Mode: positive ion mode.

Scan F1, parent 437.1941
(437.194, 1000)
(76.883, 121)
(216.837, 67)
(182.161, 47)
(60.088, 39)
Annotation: Best ion formula, uncertain: C24H30NaO6+. This ion alone may not settle the call. RT 4.7 min.

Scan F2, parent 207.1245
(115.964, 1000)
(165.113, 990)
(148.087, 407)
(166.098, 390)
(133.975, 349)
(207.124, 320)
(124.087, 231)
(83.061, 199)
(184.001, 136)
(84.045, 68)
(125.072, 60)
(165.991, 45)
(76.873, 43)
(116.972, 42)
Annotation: Ion formula C10H15N4O+; adduct and structure open. RT 4.9 min.
Peak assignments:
83.061 C4H7N2+
84.045 C4H6NO+
124.087 C6H10N3+
125.072 C6H9N2O+
148.087 C8H10N3+
165.113 C8H13N4+
166.098 C8H12N3O+
207.124 C10H15N4O+ precursor

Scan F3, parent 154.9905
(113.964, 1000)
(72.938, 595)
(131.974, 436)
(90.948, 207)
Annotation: Reads as inorganic or metal-containing ion. RT 5.0 min.

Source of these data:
Species: Homo sapiens
Instrument: Q Exactive
Treatment: anti-inflammatory diet
Material: blood plasma
Method: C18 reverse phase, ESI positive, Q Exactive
Clinical group: rheumatoid arthritis
Extract: methanol-water (1:1)
Time: visit T1
Dataset: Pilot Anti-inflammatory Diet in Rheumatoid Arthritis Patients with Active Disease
